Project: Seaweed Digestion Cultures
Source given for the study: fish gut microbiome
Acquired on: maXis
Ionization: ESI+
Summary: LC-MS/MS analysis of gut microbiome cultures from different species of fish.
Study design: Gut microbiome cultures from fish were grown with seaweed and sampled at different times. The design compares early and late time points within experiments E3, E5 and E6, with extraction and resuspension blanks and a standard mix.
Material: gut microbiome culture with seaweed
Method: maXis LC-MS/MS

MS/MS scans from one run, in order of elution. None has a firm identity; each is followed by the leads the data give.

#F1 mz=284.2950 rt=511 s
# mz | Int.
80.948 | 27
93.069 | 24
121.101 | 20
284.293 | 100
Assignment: Tentative composition C18H38NO+.
Annotated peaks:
- 93.069 C7H9+
- 121.101 C9H13+
- 284.293 C18H38NO+ precursor

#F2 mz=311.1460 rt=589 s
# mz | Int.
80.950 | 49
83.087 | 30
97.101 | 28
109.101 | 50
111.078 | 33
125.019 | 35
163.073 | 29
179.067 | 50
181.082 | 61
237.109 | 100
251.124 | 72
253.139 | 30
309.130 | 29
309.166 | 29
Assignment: Tentative composition C14H24NaO6+. The call may need more than this one scan.
Annotated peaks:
- 83.087 C6H11+
- 97.101 C7H13+
- 109.101 C8H13+
- 111.078 C5H12NaO+
- 163.073 C8H12NaO2+
- 179.067 C8H12NaO3+
- 237.109 C11H18NaO4+ loss of C3H6O2
- 251.124 C12H20NaO4+ loss of C2H4O2

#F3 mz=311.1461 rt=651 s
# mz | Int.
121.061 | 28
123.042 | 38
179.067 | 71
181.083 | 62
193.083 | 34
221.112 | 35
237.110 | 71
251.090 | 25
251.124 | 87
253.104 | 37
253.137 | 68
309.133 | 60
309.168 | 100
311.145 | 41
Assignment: Tentative composition C14H24NaO6+. The call may need more than this one scan.
Annotated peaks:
- 123.042 C5H8NaO2+
- 179.067 C8H12NaO3+
- 181.083 C8H14NaO3+
- 193.083 C9H14NaO3+
- 237.110 C11H18NaO4+ loss of C3H6O2
- 251.090 C11H16NaO5+ loss of C3H8O
- 251.124 C12H20NaO4+ loss of C2H4O2
- 253.104 C11H18NaO5+ loss of C3H6O
- 311.145 C14H24NaO6+ precursor

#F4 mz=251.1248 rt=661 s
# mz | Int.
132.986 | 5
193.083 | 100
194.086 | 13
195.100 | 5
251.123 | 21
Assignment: Ion C12H20NaO4+, likely [M+Na]+ of C12H20O4; structure open.
Annotated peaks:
- 193.083 C9H14NaO3+ loss of C3H6O
- 251.123 C12H20NaO4+ precursor

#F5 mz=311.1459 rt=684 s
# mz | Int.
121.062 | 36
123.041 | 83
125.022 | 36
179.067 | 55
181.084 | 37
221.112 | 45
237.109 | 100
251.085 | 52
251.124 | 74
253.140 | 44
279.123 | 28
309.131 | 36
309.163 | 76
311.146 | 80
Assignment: Tentative composition C14H24NaO6+. The call may need more than this one scan.
Annotated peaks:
- 121.062 C6H10NaO+
- 123.041 C5H8NaO2+
- 125.022 C4H6NaO3+
- 179.067 C8H12NaO3+
- 181.084 C8H14NaO3+
- 237.109 C11H18NaO4+ loss of C3H6O2
- 253.140 C12H22NaO4+ loss of C2H2O2
- 279.123 C13H20NaO5+ loss of CH4O
- 311.146 C14H24NaO6+ precursor
